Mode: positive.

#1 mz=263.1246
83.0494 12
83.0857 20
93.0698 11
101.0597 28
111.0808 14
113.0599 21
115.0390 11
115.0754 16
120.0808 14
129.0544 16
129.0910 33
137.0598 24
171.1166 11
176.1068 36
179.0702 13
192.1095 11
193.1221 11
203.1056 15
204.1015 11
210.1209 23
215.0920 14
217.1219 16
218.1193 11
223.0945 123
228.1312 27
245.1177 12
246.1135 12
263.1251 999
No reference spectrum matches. No confident formula. Low-mass fragments fit 115.0390 C5H7O3+, 113.0599 C6H9O2+, 111.0808 C7H11O+, 93.0698 C7H9+, 83.0857 C6H11+, 83.0494 C5H7O+. RT 328 s.

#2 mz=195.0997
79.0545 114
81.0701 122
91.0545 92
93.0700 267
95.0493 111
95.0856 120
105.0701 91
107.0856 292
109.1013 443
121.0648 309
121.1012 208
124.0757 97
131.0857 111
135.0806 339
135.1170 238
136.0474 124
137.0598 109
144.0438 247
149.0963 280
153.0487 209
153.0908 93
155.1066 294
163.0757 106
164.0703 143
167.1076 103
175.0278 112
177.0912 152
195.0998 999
Tentative composition C9H16NaO3+. This spectrum alone may not be enough to confirm it. (p = 0.73). RT 320 s.
Annotated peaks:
  79.0545 C6H7+
  81.0701 C6H9+
  91.0545 C7H7+
  93.0700 C7H9+
  95.0493 C6H7O+
  95.0856 C7H11+
  105.0701 C8H9+ (CH7NaO3 lost)
  107.0856 C8H11+ (CH5NaO3 lost)
  109.1013 C8H13+ (CH3NaO3 lost)
  121.0648 C8H9O+ (CH7NaO2 lost)
  121.1012 C9H13+ (H3NaO3 lost)
  135.0806 C9H11O+ (H5NaO2 lost)
  153.0908 C9H13O2+ (H3NaO lost)
  155.1066 C9H15O2+ (HNaO lost)
  195.0998 precursor

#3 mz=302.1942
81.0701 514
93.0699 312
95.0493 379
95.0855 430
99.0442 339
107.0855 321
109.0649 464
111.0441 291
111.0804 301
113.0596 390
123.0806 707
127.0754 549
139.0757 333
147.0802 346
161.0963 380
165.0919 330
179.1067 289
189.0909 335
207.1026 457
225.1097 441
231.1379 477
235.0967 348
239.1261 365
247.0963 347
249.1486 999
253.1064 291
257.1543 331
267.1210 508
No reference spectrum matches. No confident formula. Low-mass fragments fit 107.0855 C8H11+, 95.0855 C7H11+, 93.0699 C7H9+, 81.0701 C6H9+. RT 337 s.

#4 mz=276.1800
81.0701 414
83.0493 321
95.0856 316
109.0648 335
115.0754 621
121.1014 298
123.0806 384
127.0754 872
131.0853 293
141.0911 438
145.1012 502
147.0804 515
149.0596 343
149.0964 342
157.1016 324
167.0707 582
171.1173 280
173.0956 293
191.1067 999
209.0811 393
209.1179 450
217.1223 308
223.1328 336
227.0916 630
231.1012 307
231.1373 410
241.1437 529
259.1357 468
Tentative composition C13H26NO5+. (p = 0.53). RT 325 s.
Annotated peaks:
  81.0701 C6H9+
  83.0493 C5H7O+
  95.0856 C7H11+
  109.0648 C7H9O+
  115.0754 C6H11O2+
  121.1014 C9H13+
  123.0806 C8H11O+
  127.0754 C7H11O2+
  131.0853 C10H11+
  141.0911 C8H13O2+
  145.1012 C11H13+
  147.0804 C10H11O+
  149.0596 C9H9O2+
  149.0964 C10H13O+
  157.1016 C12H13+
  173.0956 C12H13O+
  191.1067 C12H15O2+ (CH11NO3 lost)
  209.1179 C12H17O3+ (CH9NO2 lost)
  223.1328 C13H19O3+ (2 H2O + NH3 lost)
  241.1437 C13H21O4+ (H2O + NH3 lost)

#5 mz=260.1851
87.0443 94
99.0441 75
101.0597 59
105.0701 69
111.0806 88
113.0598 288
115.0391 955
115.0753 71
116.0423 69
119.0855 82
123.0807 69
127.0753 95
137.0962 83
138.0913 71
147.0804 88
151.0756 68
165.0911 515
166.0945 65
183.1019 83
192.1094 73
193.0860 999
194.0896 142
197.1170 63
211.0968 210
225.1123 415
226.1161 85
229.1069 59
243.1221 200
C13H26NO4+; most likely C13H22O4 as [M+NH4]+. No structure assigned. RT 338 s.

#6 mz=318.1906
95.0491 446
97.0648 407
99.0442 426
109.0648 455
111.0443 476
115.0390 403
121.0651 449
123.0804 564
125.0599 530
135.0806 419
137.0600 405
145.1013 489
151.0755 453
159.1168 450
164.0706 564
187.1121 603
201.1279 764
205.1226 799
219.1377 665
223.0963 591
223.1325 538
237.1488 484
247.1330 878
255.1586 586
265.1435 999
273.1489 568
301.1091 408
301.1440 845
Tentative composition C15H28NO6+. (p = 0.57). RT 331 s.
Annotated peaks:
  95.0491 C6H7O+
  97.0648 C6H9O+
  99.0442 C5H7O2+
  109.0648 C7H9O+
  111.0443 C6H7O2+
  115.0390 C5H7O3+
  121.0651 C8H9O+
  123.0804 C8H11O+
  125.0599 C7H9O2+
  135.0806 C9H11O+
  137.0600 C8H9O2+
  145.1013 C11H13+
  151.0755 C9H11O2+
  159.1168 C12H15+
  164.0706 C9H10NO2+
  187.1121 C13H15O+
  201.1279 C14H17O+
  205.1226 C13H17O2+
  219.1377 C14H19O2+ (CH9NO4 lost)
  223.0963 C12H15O4+ (C3H13NO2 lost)
  223.1325 C13H19O3+ (C2H9NO3 lost)
  237.1488 C14H21O3+ (CH7NO3 lost)
  247.1330 C15H19O3+ (H9NO3 lost)
  255.1586 C14H23O4+ (CH5NO2 lost)
  265.1435 C15H21O4+ (2 H2O + NH3 lost)

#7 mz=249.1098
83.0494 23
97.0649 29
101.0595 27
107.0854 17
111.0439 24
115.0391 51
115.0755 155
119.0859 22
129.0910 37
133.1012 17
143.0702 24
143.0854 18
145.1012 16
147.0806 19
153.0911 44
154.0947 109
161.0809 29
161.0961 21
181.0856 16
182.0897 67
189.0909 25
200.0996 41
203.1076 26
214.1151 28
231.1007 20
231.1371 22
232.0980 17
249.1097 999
Tentative composition C12H18NaO4+. (p = 0.54). RT 326 s.
Annotated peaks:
  83.0494 C5H7O+
  97.0649 C6H9O+
  101.0595 C5H9O2+
  107.0854 C8H11+
  111.0439 C6H7O2+
  115.0391 C5H7O3+
  115.0755 C6H11O2+
  119.0859 C9H11+
  129.0910 C7H13O2+
  133.1012 C10H13+
  143.0702 C7H11O3+
  143.0854 C11H11+
  145.1012 C11H13+
  147.0806 C10H11O+
  153.0911 C9H13O2+ (C3H5NaO2 lost)
  161.0809 C7H13O4+ (C5H5Na lost)
  161.0961 C11H13O+ (CH5NaO3 lost)
  181.0856 C10H13O3+ (C2H5NaO lost)
  189.0909 C12H13O2+ (H5NaO2 lost)
  231.1007 C12H16NaO3+ (H2O lost)
  249.1097 precursor

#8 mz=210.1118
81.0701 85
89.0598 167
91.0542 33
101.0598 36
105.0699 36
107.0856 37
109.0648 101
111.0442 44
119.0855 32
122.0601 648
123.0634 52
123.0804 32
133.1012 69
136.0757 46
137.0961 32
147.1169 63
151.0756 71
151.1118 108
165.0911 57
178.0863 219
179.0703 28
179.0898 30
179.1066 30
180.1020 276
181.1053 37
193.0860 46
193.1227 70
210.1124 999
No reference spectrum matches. Candidate ion formulas, none certain: C11H16NO3+ (89% of fragment height). If right, neutral C11H15NO3, [M+H]+. Assuming C11H16NO3+: fragment formulas: 193.0860 C11H13O3+, 180.1020 C10H14NO2+, 179.0703 C10H11O3+, 178.0863 C10H12NO2+, 165.0911 C10H13O2+, 151.1118 C10H15O+, 151.0756 C9H11O2+, 137.0961 C9H13O+, 136.0757 C8H10NO+, 133.1012 C10H13+, 123.0804 C8H11O+, 122.0601 C7H8NO+, 119.0855 C9H11+, 111.0442 C6H7O2+, 109.0648 C7H9O+, 107.0856 C8H11+, 105.0699 C8H9+, 101.0598 C5H9O2+, 91.0542 C7H7+, 81.0701 C6H9+. Mass differences fit CH2O to 180.1020, CH4O to 178.0863, C5H7NO3 to 81.0701. RT 318 s.

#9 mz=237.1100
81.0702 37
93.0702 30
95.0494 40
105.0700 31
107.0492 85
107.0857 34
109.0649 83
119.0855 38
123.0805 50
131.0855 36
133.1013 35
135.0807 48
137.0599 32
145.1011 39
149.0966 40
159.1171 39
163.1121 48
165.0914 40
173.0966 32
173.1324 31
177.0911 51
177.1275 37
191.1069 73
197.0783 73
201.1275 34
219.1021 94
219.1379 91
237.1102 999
C11H18NaO4+; most likely C11H18O4 as [M+Na]+. No structure assigned. This ion alone may not settle the call. (p = 0.86). RT 345 s.
Annotated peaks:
  81.0702 C6H9+
  93.0702 C7H9+
  95.0494 C6H7O+
  105.0700 C8H9+
  107.0492 C7H7O+
  107.0857 C8H11+
  109.0649 C7H9O+
  119.0855 C9H11+
  123.0805 C8H11O+
  131.0855 C10H11+
  133.1013 C10H13+
  135.0807 C9H11O+
  137.0599 C8H9O2+
  145.1011 C11H13+ (H5NaO4 lost)
  149.0966 C10H13O+ (CH5NaO3 lost)
  163.1121 C11H15O+ (H3NaO3 lost)
  165.0914 C10H13O2+ (CH5NaO2 lost)
  177.0911 C11H13O2+ (H5NaO2 lost)
  197.0783 C8H14NaO4+ (C3H4 lost)
  237.1102 precursor

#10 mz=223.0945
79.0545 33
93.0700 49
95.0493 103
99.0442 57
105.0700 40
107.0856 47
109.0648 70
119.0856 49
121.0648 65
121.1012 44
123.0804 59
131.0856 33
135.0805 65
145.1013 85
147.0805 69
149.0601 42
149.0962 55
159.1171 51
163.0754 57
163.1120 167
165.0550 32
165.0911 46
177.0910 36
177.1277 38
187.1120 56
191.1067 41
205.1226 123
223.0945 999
C10H16NaO4+; most likely C10H16O4 as [M+Na]+. No structure assigned. (p = 0.72). RT 327 s.
Annotated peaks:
  79.0545 C6H7+
  93.0700 C7H9+
  95.0493 C6H7O+
  99.0442 C5H7O2+
  105.0700 C8H9+
  107.0856 C8H11+
  109.0648 C7H9O+
  119.0856 C9H11+
  121.0648 C8H9O+
  121.1012 C9H13+
  123.0804 C8H11O+
  131.0856 C10H11+ (H5NaO4 lost)
  135.0805 C9H11O+ (CH5NaO3 lost)
  147.0805 C10H11O+ (H5NaO3 lost)
  149.0601 C9H9O2+ (CH7NaO2 lost)
  149.0962 C10H13O+ (H3NaO3 lost)
  163.0754 C10H11O2+ (H5NaO2 lost)
  165.0911 C10H13O2+ (H3NaO2 lost)
  223.0945 precursor

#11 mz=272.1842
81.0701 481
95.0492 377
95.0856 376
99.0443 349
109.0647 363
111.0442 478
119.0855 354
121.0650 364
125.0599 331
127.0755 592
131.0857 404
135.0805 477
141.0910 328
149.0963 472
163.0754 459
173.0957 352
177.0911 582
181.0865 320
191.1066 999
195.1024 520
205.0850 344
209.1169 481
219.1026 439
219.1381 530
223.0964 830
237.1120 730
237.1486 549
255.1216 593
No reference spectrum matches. No confident formula. Low-mass fragments fit 125.0599 C7H9O2+, 99.0443 C5H7O2+, 95.0856 C7H11+, 81.0701 C6H9+. RT 327 s.

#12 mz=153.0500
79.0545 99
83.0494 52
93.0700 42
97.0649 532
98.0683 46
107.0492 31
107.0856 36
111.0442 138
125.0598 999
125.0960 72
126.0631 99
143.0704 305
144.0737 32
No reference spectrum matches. No confident formula. Low-mass fragments fit 79.0545 C6H7+. RT 323 s.

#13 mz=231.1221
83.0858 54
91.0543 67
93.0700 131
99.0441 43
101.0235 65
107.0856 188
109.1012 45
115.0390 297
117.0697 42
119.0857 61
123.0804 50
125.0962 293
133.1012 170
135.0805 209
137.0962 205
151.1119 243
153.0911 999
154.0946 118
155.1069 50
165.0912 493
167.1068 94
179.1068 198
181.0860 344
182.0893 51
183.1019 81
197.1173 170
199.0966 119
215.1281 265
Tentative composition C11H19O5+. (p = 0.89). RT 325 s.
Annotated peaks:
  83.0858 C6H11+
  91.0543 C7H7+
  93.0700 C7H9+
  99.0441 C5H7O2+
  101.0235 C4H5O3+
  107.0856 C8H11+
  109.1012 C8H13+
  115.0390 C5H7O3+
  117.0697 C9H9+
  119.0857 C9H11+
  123.0804 C8H11O+
  125.0962 C8H13O+
  133.1012 C10H13+ (CH6O5 lost)
  135.0805 C9H11O+ (C2H8O4 lost)
  137.0962 C9H13O+ (C2H6O4 lost)
  151.1119 C10H15O+ (CH4O4 lost)
  153.0911 C9H13O2+ (C2H6O3 lost)
  155.1069 C9H15O2+ (C2H4O3 lost)
  165.0912 C10H13O2+ (CH6O3 lost)
  167.1068 C10H15O2+ (CH2O2 + H2O lost)
  181.0860 C10H13O3+ (CH6O2 lost)
  183.1019 C10H15O3+ (CH4O2 lost)
  199.0966 C10H15O4+ (CH4O lost)

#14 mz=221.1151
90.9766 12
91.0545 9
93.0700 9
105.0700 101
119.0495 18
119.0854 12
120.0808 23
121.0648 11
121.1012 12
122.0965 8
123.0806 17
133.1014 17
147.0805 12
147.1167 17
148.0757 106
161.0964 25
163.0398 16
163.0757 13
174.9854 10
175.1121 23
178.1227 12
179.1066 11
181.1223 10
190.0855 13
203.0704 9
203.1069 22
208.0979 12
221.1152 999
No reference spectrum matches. No confident formula. Low-mass fragments fit 123.0806 C8H11O+, 121.1012 C9H13+, 119.0854 C9H11+, 93.0700 C7H9+. RT 343 s.

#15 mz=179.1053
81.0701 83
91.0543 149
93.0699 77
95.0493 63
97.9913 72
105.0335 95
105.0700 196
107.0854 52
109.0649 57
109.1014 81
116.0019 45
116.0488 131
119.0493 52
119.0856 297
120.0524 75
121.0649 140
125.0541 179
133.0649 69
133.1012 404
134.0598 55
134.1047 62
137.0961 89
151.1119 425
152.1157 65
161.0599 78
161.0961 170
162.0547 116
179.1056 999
C11H15O2+; most likely C11H14O2 as [M+H]+. No structure assigned. (p = 0.73). RT 325 s.
Ranked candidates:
  Loliolide, CC1(C)CC(O)CC2(C)OC(=O)C=C12 as [M+H-H2O]+ (19%)
  4a,7-dimethyl-6,8a-dihydro-5H-chromen-2-one, CC1=CC2OC(=O)C=CC2(C)CC1 as [M+H]+ (4%)
  something else (77%)
Annotated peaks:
  81.0701 C6H9+ (C5H6O2 lost)
  91.0543 C7H7+ (C4H8O2 lost)
  93.0699 C7H9+ (C4H6O2 lost)
  95.0493 C6H7O+ (C5H8O lost)
  105.0335 C7H5O+ (C4H10O lost)
  105.0700 C8H9+ (C3H6O2 lost)
  107.0854 C8H11+ (C3H4O2 lost)
  109.0649 C7H9O+ (C4H6O lost)
  109.1014 C8H13+ (C3H2O2 lost)
  119.0493 C8H7O+ (C3H8O lost)
  119.0856 C9H11+ (C2H4O2 lost)
  121.0649 C8H9O+ (C3H6O lost)
  133.0649 C9H9O+ (C2H6O lost)
  133.1012 C10H13+ (CH2O2 lost)
  137.0961 C9H13O+ (C2H2O lost)
  151.1119 C10H15O+ (CO lost)
  161.0961 C11H13O+ (H2O lost)
  179.1056 precursor

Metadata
Source given for the study: environmental samples
Acquired on: Q Exactive
Preparation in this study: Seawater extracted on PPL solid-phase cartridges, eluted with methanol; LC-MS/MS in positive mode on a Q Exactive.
Extract: PPL solid-phase extraction
Material: seawater dissolved organic matter
Method: positive mode
Data set: Marine DOM Hawaii K-Bay Survey
Keywords: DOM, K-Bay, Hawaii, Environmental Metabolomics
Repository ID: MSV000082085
